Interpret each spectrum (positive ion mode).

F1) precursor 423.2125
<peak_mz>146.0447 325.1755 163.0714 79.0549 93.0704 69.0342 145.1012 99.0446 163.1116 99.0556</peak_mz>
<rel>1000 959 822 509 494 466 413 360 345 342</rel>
Low-mass fragments fit 163.1116 C11H15O+, 146.0447 C5H8NO4+, 145.1012 C11H13+, 99.0556 C4H7N2O+, 93.0704 C7H9+. Candidate ion formulas, none certain: C21H31N2O7+ 0.41. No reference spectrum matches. Collision energy 27.5.

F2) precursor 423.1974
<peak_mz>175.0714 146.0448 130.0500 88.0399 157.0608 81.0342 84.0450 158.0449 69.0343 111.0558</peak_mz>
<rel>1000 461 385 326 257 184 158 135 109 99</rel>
Low-mass fragments fit 158.0449 C6H8NO4+, 157.0608 C6H9N2O3+, 146.0448 C5H8NO4+, 130.0500 C5H8NO3+, 111.0558 C5H7N2O+. Formula: undetermined. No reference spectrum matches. Collision energy 27.5.

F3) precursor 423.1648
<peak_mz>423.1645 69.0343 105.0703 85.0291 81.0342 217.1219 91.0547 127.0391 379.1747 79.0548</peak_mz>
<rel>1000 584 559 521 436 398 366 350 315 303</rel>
Neutral losses: CO2 to 379.1747. Low-mass fragments fit 127.0391 C6H7O3+, 105.0703 C8H9+, 91.0547 C7H7+. Commonly read as 91.0547 (benzyl or tropylium), though other structures fit. Formula: undetermined. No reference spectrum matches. Collision energy 27.5.

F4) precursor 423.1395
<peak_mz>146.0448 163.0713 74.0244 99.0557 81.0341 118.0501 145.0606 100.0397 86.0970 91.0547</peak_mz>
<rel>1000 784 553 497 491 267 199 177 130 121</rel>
Low-mass fragments fit 146.0448 C5H8NO4+, 145.0606 C5H9N2O3+, 118.0501 C4H8NO3+, 100.0397 C4H6NO2+, 99.0557 C4H7N2O+, 91.0547 C7H7+, 86.0970 C5H12N+. Formula: undetermined. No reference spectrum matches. Collision energy 27.5.

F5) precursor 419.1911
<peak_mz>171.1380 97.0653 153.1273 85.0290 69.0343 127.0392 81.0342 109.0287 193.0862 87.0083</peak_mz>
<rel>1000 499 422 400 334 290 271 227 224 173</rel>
Low-mass fragments fit 171.1380 C10H19O2+, 153.1273 C10H17O+, 127.0392 C6H7O3+, 109.0287 C6H5O2+, 97.0653 C6H9O+. Formula: undetermined. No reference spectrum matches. Collision energy 27.5.

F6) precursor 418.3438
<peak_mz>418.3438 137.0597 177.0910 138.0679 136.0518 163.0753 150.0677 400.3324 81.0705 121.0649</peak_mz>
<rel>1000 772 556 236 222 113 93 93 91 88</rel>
Low-mass fragments fit 137.0597 C8H9O2+, 121.0649 C8H9O+. Candidate ion formulas, none certain: C25H44N3O2+ 0.48. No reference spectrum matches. Collision energy 27.5.

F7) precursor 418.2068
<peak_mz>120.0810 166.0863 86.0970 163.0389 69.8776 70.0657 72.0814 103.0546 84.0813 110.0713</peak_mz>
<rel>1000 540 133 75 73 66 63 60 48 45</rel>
Low-mass fragments fit 120.0810 C8H10N+, 103.0546 C8H7+, 86.0970 C5H12N+. Commonly read as 120.0810 (phenylalanine immonium), though other structures fit. Formula: undetermined. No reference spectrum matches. Collision energy 27.5.

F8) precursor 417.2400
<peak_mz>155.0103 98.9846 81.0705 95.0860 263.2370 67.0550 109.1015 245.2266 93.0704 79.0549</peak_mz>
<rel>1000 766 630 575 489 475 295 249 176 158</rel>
Best ion formula, uncertain: C21H38O6P+. Collision energy 27.5.
Candidates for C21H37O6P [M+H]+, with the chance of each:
  CPA(18:2(9Z,12Z)/0:0), CCCCCC=CCC=CCCCCCCCC(=O)OCC1COP(=O)(O)O1 (43%)
  other (57%)
Peaks:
  67.0550 C5H7+
  79.0549 C6H7+
  81.0705 C6H9+
  93.0704 C7H9+
  95.0860 C7H11+
  98.9846 H4O4P+
  109.1015 C8H13+
  155.0103 C3H8O5P+
  245.2266 C18H29+
  263.2370 C18H31O+

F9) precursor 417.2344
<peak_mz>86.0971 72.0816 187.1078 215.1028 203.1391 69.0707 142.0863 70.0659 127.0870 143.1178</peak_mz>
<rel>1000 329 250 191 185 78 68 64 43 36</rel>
Best ion formula, uncertain: C18H33N4O7+. The call may need more than this one scan. Collision energy 27.5.
Peaks:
  69.0707 C5H9+
  70.0659 C4H8N+
  72.0816 C4H10N+
  86.0971 C5H12N+
  127.0870 C6H11N2O+
  142.0863 C7H12NO2+
  187.1078 C8H15N2O3+
  203.1391 C9H19N2O3+
  215.1028 C9H15N2O4+

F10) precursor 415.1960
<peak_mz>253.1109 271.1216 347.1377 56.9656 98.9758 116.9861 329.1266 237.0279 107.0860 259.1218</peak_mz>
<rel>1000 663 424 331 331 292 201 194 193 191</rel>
Low-mass fragments fit 107.0860 C8H11+. Formula: undetermined. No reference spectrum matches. Collision energy 27.5.

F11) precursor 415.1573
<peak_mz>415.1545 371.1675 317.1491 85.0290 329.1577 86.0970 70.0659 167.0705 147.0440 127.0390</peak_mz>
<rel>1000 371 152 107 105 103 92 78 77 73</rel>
Neutral losses: CO2 to 371.1675, C3H2O3 to 329.1577. Low-mass fragments fit 167.0705 C9H11O3+, 127.0390 C6H7O3+. Formula: undetermined. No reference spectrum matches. Collision energy 27.5.

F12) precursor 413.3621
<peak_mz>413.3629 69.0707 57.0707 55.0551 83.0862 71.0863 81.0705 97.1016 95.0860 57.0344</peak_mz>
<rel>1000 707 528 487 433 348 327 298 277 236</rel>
The ion is C25H49O4+. Collision energy 27.5.
Peaks:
  55.0551 C4H7+
  57.0344 C3H5O+
  57.0707 C4H9+
  69.0707 C5H9+
  71.0863 C5H11+
  81.0705 C6H9+
  83.0862 C6H11+
  95.0860 C7H11+
  97.1016 C7H13+
  413.3629 C25H49O4+ precursor

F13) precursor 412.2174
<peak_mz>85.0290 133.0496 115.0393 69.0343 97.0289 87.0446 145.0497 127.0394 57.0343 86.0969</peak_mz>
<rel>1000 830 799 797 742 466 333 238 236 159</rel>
[M+NH4]+ of C17H30O10; a weak lead is CC(C)=CCCOC1OC(COC2OCC(O)(CO)C2O)C(O)C(O)C1O or something close to it. Likely class: Fatty Acyls. Collision energy 27.5.
Peaks:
  57.0343 C3H5O+
  69.0343 C4H5O+
  85.0290 C4H5O2+
  87.0446 C4H7O2+
  97.0289 C5H5O2+
  115.0393 C5H7O3+
  127.0394 C6H7O3+
  133.0496 C5H9O4+
  145.0497 C6H9O4+

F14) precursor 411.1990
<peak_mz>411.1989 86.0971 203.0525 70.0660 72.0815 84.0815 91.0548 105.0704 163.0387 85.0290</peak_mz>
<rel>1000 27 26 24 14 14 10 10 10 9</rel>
Low-mass fragments fit 105.0704 C8H9+, 85.0290 C4H5O2+. Formula: undetermined. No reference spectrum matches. Collision energy 27.5.

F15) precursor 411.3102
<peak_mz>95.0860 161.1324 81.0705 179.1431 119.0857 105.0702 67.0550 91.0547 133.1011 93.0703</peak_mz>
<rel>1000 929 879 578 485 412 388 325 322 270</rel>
Likely formula C24H42O5 ([M+H]+, ion C24H43O5+). Collision energy 27.5.
Peaks:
  67.0550 C5H7+
  81.0705 C6H9+
  91.0547 C7H7+
  93.0703 C7H9+
  95.0860 C7H11+
  105.0702 C8H9+
  119.0857 C9H11+
  133.1011 C10H13+
  161.1324 C12H17+
  179.1431 C12H19O+

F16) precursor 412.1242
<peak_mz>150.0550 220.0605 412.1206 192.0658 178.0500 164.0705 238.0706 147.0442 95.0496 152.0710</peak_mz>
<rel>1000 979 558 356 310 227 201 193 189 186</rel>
Candidate ion formulas, none certain: C18H22NO10+ 0.87. Assuming C18H22NO10+: fragment formulas: 238.0706 C11H12NO5+, 220.0605 C11H10NO4+, 192.0658 C10H10NO3+, 178.0500 C9H8NO3+, 164.0705 C9H10NO2+, 152.0710 C8H10NO2+, 150.0550 C8H8NO2+, 147.0442 C9H7O2+, 95.0496 C6H7O+. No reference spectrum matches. Collision energy 27.5.

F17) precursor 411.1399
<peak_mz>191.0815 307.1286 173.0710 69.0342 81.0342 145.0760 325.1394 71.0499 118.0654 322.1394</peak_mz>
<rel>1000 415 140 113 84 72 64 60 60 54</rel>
Candidate ion formulas, none certain: C18H23N2O9+ 0.79. The first would be C18H22N2O9 as [M+H]+. Assuming C18H23N2O9+: fragments: 325.1394 C15H21N2O6+, 307.1286 C15H19N2O5+, 191.0815 C10H11N2O2+, 173.0710 C10H9N2O+, 145.0760 C9H9N2+, 118.0654 C8H8N+, 81.0342 C5H5O+, 71.0499 C4H7O+, 69.0342 C4H5O+. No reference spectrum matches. Collision energy 27.5.

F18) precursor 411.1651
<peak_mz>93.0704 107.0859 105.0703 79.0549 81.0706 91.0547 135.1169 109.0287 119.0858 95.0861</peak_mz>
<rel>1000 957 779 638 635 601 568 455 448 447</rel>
Best ion formula, uncertain: C20H27O9+. Collision energy 27.5.
Peaks:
  79.0549 C6H7+
  81.0706 C6H9+
  91.0547 C7H7+
  93.0704 C7H9+
  95.0861 C7H11+
  105.0703 C8H9+
  107.0859 C8H11+
  109.0287 C6H5O2+
  119.0858 C9H11+
  135.1169 C10H15+

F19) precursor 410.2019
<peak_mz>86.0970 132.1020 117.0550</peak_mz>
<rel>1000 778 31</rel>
Neutral losses: C12H20O10 to 86.0970. Low-mass fragments fit 132.1020 C6H14NO2+. Formula: undetermined. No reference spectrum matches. Collision energy 27.5.

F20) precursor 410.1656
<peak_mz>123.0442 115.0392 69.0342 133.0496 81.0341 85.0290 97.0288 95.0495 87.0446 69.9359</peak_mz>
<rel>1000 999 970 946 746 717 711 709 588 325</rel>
Likely formula C16H27NO11 ([M+H]+, ion C16H28NO11+). Collision energy 27.5.
Peaks:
  69.0342 C4H5O+
  81.0341 C5H5O+
  85.0290 C4H5O2+
  87.0446 C4H7O2+
  95.0495 C6H7O+
  97.0288 C5H5O2+
  115.0392 C5H7O3+
  123.0442 C7H7O2+
  133.0496 C5H9O4+

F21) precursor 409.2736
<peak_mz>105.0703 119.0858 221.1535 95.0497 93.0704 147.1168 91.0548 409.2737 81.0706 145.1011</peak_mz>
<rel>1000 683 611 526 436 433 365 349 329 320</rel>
Likely formula C27H36O3 ([M+H]+, ion C27H37O3+). Collision energy 27.5.
Candidates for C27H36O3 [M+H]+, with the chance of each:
  Apo-10'-violaxanthal, CC(C=CC=O)=CC=CC=C(C)C=CC=C(C)C=CC12OC1(C)CC(O)CC2(C)C (23%)
  CC(C=CC=O)=CC=CC=C(C)C=CC=C(C)C1C=C2C(C)(C)CC(O)CC2(C)O1 (in silico) (5%)
  CC(=O)CCCC(C)(C)C(=O)C=CC(C)=CC=CC(C)=CC=CC=C(C)C=CC=O (3%)
  other (69%)
Peaks:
  81.0706 C6H9+
  91.0548 C7H7+
  93.0704 C7H9+
  95.0497 C6H7O+
  105.0703 C8H9+
  119.0858 C9H11+
  145.1011 C11H13+
  147.1168 C11H15+
  221.1535 C14H21O2+
  409.2737 C27H37O3+ precursor

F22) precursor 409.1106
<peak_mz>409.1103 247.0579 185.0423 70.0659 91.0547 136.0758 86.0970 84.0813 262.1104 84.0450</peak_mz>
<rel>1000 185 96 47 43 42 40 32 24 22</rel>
Neutral losses: C6H10O5 to 247.0579. Low-mass fragments fit 136.0758 C8H10NO+, 91.0547 C7H7+. Commonly read as 136.0758 (tyrosine immonium), 91.0547 (benzyl or tropylium), though other structures fit. Formula: undetermined. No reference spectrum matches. Collision energy 27.5.

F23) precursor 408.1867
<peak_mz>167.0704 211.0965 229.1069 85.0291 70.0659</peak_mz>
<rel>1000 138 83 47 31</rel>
[M+NH4]+ of C17H26O10; a weak lead is COc1cc(CC(O)CO)cc(OC)c1OC1OC(CO)C(O)C(O)C1O or something close to it. Collision energy 27.5.
Candidates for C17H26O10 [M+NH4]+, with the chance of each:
  COc1cc(CC(O)CO)cc(OC)c1OC1OC(CO)C(O)C(O)C1O (52%)
  Todatriol glucoside, COc1cc(CC(O)COC2OC(CO)C(O)C(O)C2O)cc(O)c1OC (10%)
  COc1cc(CC(O)COC2OC(CO)C(O)C(O)C2O)cc(OC)c1O (6%)
  other (32%)
Peaks:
  85.0291 C4H5O2+
  167.0704 C9H11O3+
  211.0965 C11H15O4+
  229.1069 C11H17O5+

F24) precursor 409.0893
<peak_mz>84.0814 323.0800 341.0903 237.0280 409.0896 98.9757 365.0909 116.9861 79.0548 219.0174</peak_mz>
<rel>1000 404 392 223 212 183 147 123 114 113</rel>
Formula: undetermined. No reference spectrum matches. Collision energy 27.5.

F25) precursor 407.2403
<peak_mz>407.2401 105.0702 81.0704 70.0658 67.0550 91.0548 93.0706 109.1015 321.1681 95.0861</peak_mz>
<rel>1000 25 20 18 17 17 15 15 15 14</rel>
Low-mass fragments fit 109.1015 C8H13+, 105.0702 C8H9+, 91.0548 C7H7+, 81.0704 C6H9+. Commonly read as 91.0548 (benzyl or tropylium), though other structures fit. Formula: undetermined. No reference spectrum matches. Collision energy 27.5.

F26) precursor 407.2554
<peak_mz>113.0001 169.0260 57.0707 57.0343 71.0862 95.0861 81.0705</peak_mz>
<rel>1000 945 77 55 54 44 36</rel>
Likely formula C20H39O6P ([M+H]+, ion C20H40O6P+). Likely class: Glycerophospholipids. Collision energy 27.5.
Candidates, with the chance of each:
  CCCCCCCCCCCCCCCC(=O)OCC1COP(=O)(OC)O1 as [M+H]+ (in silico) (16%)
  CCCCCCCCCCCCCCCC(=O)OCC(O)COP(=O)(O)OC as [M+H-H2O]+ (9%)
  other (75%)
Peaks:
  57.0343 C3H5O+
  57.0707 C4H9+
  71.0862 C5H11+
  95.0861 C7H11+
  113.0001 CH6O4P+
  169.0260 C4H10O5P+

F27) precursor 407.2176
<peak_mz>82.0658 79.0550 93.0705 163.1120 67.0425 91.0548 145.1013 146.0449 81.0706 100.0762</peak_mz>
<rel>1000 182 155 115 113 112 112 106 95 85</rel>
Low-mass fragments fit 163.1120 C11H15O+, 146.0449 C5H8NO4+, 145.1013 C11H13+, 100.0762 C5H10NO+. Formula: undetermined. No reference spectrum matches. Collision energy 27.5.

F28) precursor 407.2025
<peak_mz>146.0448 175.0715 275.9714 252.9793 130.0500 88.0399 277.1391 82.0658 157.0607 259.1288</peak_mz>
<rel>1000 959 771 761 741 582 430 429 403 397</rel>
Low-mass fragments fit 157.0607 C6H9N2O3+, 146.0448 C5H8NO4+, 130.0500 C5H8NO3+. Formula: undetermined. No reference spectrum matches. Collision energy 27.5.

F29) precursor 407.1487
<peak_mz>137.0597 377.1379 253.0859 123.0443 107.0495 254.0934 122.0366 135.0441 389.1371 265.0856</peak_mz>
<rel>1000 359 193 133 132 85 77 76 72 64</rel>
Likely formula C24H22O6 ([M+H]+, ion C24H23O6+). Collision energy 27.5.
Candidates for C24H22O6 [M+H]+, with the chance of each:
  COc1cc(C2Oc3ccc(C=Cc4cc(O)cc(O)c4)cc3C2CO)ccc1O (in silico) (14%)
  COc1cc(C2Oc3cc(O)c4c(c3C2CO)CCc2cc(O)ccc2-4)ccc1O (in silico) (3%)
  other (83%)
Peaks:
  107.0495 C7H7O+
  123.0443 C7H7O2+
  135.0441 C8H7O2+
  137.0597 C8H9O2+
  253.0859 C16H13O3+
  265.0856 C17H13O3+
  377.1379 C23H21O5+

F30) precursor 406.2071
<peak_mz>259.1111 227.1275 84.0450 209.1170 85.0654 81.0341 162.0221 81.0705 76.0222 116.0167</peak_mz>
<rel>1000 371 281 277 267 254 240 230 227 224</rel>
The ion is C18H32NO9+. Collision energy 27.5.
Peaks:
  81.0341 C5H5O+
  81.0705 C6H9+
  85.0654 C5H9O+
  209.1170 C12H17O3+
  227.1275 C12H19O4+

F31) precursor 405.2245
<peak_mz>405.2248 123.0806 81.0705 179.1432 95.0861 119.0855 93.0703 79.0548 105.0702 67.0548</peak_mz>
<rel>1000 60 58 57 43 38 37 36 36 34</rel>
Low-mass fragments fit 123.0806 C8H11O+, 119.0855 C9H11+, 105.0702 C8H9+, 93.0703 C7H9+. Formula: undetermined. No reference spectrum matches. Collision energy 27.5.

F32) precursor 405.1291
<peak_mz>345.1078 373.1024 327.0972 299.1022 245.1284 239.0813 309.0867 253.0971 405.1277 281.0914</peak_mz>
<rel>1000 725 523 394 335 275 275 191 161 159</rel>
Likely formula C19H20N2O8 ([M+H]+, ion C19H21N2O8+). Collision energy 27.5.
Peaks:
  239.0813 C14H11N2O2+
  245.1284 C14H17N2O2+
  253.0971 C15H13N2O2+
  281.0914 C16H13N2O3+
  299.1022 C16H15N2O4+
  309.0867 C17H13N2O4+
  327.0972 C17H15N2O5+
  345.1078 C17H17N2O6+
  373.1024 C18H17N2O7+
  405.1277 C19H21N2O8+ precursor

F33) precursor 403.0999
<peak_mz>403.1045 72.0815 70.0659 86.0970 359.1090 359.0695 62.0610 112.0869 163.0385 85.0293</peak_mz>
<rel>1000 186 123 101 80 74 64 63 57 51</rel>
Low-mass fragments fit 112.0869 C5H10N3+. Formula: undetermined. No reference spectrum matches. Collision energy 27.5.

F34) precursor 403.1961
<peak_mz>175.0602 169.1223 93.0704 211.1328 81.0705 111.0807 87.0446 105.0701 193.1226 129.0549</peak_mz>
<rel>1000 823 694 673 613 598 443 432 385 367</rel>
Low-mass fragments fit 169.1223 C10H17O2+, 129.0549 C6H9O3+, 111.0807 C7H11O+, 105.0701 C8H9+, 93.0704 C7H9+. Formula: undetermined. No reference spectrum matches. Collision energy 27.5.

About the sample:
Species named by the depositors: Hemerocallis fulva
Acquired on: Q Exactive
Dataset: Reference metabolome of Hemerocallis fulva, several tissues, redundant spectra removed
